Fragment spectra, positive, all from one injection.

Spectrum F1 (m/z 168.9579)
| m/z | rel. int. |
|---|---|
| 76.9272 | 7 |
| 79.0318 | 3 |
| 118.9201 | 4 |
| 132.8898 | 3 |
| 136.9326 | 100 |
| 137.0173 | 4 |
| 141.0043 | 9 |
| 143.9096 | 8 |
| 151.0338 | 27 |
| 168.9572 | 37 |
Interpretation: Reads as inorganic or metal-containing ion. (p = 0.80). RT 4.8 min.

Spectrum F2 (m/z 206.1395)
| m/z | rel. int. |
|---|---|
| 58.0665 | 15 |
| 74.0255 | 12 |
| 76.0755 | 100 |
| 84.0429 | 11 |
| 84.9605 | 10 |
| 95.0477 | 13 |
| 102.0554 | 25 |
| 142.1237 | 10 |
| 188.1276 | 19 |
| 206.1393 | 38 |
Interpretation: [M+H]+ of C9H19NO4, probably Dexpanthenol, CC(C)(CO)C(O)C(=O)NCCCO. A better scan would help confirm this. (p = 0.79). RT 4.8 min.
Ranked candidates for C9H19NO4 [M+H]+: Dexpanthenol, CC(C)(CO)C(O)C(=O)NCCCO: 79%; something else: 21%
Peak formulas, by exact mass: 206.1393: C9H20NO4+ (precursor); 188.1276: C9H18NO3+ (H2O lost); 142.1237: C8H16NO+ (CH2O2 + H2O lost); 102.0554: C4H8NO2+ (C5H12O2 lost); 76.0755: C3H10NO+ (C6H10O3 lost); 58.0665: C3H8N+ (C6H12O4 lost)

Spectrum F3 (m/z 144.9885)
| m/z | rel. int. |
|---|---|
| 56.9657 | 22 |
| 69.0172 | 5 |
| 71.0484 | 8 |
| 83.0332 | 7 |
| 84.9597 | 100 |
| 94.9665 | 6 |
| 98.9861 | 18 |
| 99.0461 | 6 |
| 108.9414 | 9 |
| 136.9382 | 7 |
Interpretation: Reads as inorganic or metal-containing ion. (p = 0.80). RT 4.8 min.

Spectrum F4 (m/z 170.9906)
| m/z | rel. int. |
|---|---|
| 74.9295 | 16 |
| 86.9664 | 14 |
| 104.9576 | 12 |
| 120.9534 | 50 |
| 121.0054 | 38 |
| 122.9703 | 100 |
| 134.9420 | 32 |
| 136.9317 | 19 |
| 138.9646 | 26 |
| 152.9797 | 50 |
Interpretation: Reads as inorganic or metal-containing ion. (p = 0.80). RT 4.8 min.

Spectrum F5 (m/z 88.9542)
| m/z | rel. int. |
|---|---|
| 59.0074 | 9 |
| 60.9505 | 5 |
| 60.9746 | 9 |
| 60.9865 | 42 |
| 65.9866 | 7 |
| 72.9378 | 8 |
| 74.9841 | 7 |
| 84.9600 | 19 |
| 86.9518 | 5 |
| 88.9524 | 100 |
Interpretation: Reads as inorganic or metal-containing ion. (p = 0.80). RT 4.9 min.

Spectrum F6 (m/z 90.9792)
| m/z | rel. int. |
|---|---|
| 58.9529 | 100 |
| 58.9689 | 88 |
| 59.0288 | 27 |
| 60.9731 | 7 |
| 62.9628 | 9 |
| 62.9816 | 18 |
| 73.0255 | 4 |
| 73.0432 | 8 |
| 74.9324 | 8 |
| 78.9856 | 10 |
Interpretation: Reads as inorganic or metal-containing ion. (p = 0.80). RT 4.9 min.

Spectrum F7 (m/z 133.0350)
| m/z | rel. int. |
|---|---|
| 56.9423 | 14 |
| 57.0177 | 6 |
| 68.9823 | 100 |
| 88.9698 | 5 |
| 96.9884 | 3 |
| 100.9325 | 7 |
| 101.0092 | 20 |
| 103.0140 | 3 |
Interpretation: Likely magnesium adduct ion: MgC3H9O4+. (p = 0.74). RT 4.9 min.

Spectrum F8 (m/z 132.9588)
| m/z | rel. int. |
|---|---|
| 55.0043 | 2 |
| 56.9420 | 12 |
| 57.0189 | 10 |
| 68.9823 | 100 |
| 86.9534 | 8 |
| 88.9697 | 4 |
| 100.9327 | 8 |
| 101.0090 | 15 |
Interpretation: Reads as inorganic or metal-containing ion. (p = 0.80). RT 4.9 min.

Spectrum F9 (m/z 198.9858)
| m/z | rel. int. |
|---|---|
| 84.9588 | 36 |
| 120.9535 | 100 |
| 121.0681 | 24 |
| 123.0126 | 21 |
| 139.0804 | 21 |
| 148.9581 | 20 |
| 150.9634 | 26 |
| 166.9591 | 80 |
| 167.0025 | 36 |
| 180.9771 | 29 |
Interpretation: Reads as inorganic or metal-containing ion. A better scan would help confirm this. (p = 0.78). RT 5.0 min.

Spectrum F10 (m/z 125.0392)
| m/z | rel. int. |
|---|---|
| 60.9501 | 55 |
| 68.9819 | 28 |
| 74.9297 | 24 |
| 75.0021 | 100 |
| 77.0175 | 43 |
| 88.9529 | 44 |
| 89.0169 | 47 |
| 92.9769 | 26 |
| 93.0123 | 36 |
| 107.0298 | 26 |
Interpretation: Likely aluminium adduct ion: AlC2H10O4+. (p = 0.68). RT 5.0 min.

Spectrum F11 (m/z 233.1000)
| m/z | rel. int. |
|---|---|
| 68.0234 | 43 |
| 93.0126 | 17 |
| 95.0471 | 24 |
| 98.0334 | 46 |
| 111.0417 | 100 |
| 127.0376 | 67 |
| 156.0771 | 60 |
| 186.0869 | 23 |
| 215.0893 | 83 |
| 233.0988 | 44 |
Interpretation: Ion formula probably C8H18NaO6+. (p = 0.66). RT 5.1 min.
Ranked candidates for C8H18O6 [M+Na]+: Methyl ethyl ketone peroxide, CCC(C)(OO)OOC(C)(CC)OO: 17%; something else: 83%
Peak formulas, by exact mass: 233.0988: C8H18NaO6+ (precursor); 215.0893: C8H16NaO5+ (H2O lost); 127.0376: C4H8NaO3+ (C4H10O3 lost); 111.0417: C4H8NaO2+ (C4H10O4 lost); 95.0471: C4H8NaO+ (C4H10O5 lost)

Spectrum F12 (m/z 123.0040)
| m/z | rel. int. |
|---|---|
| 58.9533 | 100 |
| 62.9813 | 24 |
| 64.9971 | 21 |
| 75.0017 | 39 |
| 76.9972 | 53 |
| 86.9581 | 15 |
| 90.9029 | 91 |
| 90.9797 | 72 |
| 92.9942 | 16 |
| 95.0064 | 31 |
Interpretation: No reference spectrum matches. Formula: undetermined. Mass differences fit CH2O to 92.9942, CH2O2 to 76.9972. RT 5.1 min.

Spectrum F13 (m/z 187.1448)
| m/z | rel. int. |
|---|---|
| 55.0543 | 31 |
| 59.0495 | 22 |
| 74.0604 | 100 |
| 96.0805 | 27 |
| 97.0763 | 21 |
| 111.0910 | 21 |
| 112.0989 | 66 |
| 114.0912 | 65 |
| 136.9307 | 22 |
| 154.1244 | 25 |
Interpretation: C9H19N2O2+; most likely C9H18N2O2 as [M+H]+. No structure assigned. (p = 0.88). RT 5.1 min.
Ranked candidates for C9H18N2O2 [M+H]+: CC1(C)CC(=NO)CC(C)(C)N1O: 25%; 5-ethyl-3-hydroxy-2,2,4,4-tetramethyl-1-oxidoimidazol-1-ium, CCC1=[N+]([O-])C(C)(C)N(O)C1(C)C: 11%; 3-hydroxy-2,2,4,4,6-pentamethyl-1-oxido-5H-pyrimidin-1-ium, CC1=[N+]([O-])C(C)(C)N(O)C(C)(C)C1: 7%; CC1=[N+]([O-])C(C)C(C)N(O)C1(C)C: 5%; something else: 52%
Peak formulas, by exact mass: 114.0912: C6H12NO+ (C3H7NO lost); 111.0910: C6H11N2+ (C3H8O2 lost); 97.0763: C5H9N2+ (C4H10O2 lost); 96.0805: C6H10N+ (C3H9NO2 lost); 74.0604: C3H8NO+ (C6H11NO lost); 59.0495: C3H7O+ (C6H12N2O lost); 55.0543: C4H7+ (C5H12N2O2 lost)

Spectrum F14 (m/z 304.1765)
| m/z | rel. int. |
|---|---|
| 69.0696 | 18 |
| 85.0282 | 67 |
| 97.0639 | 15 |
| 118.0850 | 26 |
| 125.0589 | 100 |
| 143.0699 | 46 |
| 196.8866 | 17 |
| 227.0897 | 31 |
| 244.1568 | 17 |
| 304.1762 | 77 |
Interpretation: Tentatively the lipid CAR 7:1;O2 (C14H25NO6, [M+H]+). (p = 0.58). RT 5.1 min.
Peak formulas, by exact mass: 304.1762: C14H26NO6+ (precursor); 244.1568: C12H22NO4+ (C2H4O2 lost); 143.0699: C7H11O3+ (C7H15NO3 lost); 125.0589: C7H9O2+ (C7H17NO4 lost); 97.0639: C6H9O+; 85.0282: C4H5O2+; 69.0696: C5H9+

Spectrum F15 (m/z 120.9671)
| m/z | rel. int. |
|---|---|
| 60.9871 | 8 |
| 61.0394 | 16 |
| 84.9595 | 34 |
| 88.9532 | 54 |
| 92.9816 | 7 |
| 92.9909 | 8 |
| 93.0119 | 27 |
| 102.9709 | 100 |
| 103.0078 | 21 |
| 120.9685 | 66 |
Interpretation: Reads as inorganic or metal-containing ion. (p = 0.80). RT 5.1 min.

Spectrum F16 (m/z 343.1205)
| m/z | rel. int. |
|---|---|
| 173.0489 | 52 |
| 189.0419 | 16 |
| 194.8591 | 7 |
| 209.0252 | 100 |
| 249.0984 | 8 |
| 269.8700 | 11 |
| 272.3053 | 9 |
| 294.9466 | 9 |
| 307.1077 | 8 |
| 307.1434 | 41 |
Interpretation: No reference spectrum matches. Formula candidates: C19H20ClN2O2+, score 0.09. Mass differences fit HCl to 307.1434. RT 5.2 min.

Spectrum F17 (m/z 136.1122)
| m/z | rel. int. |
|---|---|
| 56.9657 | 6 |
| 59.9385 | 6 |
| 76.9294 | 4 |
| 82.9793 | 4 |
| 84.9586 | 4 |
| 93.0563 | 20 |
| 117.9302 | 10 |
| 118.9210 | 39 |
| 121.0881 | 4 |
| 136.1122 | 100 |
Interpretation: Ion formula probably C9H14N+. RT 5.2 min.

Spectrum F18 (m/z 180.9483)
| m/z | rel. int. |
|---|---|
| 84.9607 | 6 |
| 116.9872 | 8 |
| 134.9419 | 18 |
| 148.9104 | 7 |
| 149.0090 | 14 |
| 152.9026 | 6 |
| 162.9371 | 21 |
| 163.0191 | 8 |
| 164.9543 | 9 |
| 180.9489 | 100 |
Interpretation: Reads as inorganic or metal-containing ion. (p = 0.80). RT 5.2 min.

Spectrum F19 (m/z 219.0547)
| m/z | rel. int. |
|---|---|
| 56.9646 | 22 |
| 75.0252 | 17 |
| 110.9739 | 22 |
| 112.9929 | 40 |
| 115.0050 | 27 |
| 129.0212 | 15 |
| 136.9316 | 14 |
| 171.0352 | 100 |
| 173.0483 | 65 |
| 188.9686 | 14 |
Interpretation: Likely calcium adduct ion: CaC7H15O5+. (p = 0.93). RT 5.3 min.

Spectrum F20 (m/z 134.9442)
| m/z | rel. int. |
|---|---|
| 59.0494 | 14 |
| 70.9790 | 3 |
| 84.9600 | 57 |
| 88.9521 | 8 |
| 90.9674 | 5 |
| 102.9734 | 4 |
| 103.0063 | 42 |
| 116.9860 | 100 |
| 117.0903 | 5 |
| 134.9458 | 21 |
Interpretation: Reads as inorganic or metal-containing ion. (p = 0.80). RT 5.3 min.

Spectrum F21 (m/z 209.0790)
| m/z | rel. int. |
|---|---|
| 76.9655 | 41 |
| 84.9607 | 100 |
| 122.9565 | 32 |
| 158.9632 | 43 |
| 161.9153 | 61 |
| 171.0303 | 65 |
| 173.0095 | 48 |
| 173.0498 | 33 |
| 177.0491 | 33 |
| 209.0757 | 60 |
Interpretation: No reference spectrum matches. Formula: undetermined. RT 5.3 min.

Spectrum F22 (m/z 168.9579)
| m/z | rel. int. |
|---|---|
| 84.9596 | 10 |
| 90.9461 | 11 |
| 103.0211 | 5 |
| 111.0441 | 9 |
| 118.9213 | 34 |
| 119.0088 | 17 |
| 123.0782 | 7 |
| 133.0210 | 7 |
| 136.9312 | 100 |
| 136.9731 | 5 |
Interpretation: Reads as inorganic or metal-containing ion. (p = 0.80). RT 5.3 min.

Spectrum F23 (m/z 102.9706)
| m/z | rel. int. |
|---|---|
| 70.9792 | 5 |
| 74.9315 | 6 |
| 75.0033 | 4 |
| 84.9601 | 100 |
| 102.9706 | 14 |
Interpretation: Reads as inorganic or metal-containing ion. (p = 0.80). RT 5.4 min.

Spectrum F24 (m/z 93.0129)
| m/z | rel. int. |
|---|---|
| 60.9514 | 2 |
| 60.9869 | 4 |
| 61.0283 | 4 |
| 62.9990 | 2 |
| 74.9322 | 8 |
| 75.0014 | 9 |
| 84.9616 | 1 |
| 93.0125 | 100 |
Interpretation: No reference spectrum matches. Formula: undetermined. Mass differences fit H2O to 75.0014, CH4O to 60.9869. RT 5.4 min.

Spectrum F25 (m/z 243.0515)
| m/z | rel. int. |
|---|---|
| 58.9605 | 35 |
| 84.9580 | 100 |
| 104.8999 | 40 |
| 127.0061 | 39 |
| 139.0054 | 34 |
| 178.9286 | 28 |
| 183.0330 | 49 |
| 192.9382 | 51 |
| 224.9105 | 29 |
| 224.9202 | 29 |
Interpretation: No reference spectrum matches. Formula: undetermined. RT 5.4 min.

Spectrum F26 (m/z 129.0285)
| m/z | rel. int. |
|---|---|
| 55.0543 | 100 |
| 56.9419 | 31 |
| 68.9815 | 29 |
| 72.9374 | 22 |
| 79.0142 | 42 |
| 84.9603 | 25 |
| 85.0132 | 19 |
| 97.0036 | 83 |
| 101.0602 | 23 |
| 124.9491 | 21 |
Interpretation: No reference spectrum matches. Formula: undetermined. RT 5.5 min.

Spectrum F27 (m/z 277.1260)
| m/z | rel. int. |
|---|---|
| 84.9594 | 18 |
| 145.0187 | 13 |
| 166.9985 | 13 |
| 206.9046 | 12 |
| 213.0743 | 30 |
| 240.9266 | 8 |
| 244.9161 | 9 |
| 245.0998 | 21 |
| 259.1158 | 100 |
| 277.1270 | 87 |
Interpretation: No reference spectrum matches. Formula: undetermined. Mass differences fit H2O to 259.1158, CH4O to 245.0998. RT 5.5 min.

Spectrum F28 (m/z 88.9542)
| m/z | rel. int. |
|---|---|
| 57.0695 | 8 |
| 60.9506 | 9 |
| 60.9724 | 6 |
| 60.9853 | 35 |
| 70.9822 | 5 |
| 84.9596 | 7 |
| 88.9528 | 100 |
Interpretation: Reads as inorganic or metal-containing ion. (p = 0.80). RT 5.5 min.

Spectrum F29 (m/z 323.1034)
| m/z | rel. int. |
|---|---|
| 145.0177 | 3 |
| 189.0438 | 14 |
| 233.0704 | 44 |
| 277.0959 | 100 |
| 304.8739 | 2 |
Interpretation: Reads as metal adduct ion. (p = 0.70). RT 5.6 min.

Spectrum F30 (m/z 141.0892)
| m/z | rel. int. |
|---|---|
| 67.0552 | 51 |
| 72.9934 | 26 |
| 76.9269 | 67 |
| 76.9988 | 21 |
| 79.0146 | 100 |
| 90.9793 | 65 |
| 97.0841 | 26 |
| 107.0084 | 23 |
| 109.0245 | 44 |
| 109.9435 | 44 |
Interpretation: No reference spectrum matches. Formula: undetermined. RT 5.6 min.

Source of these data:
Source: Mus musculus
Acquired on: 6545 Q-TOF LC/MS
Sample metadata: health: ARDS; extract: chloroform-methanol-water (1:3:1); material: bronchoalveolar lavage fluid; treatment: ARDS, engineered EVs (IL10); latitude and longitude as deposited: 40.00 N, 83.02 W
Data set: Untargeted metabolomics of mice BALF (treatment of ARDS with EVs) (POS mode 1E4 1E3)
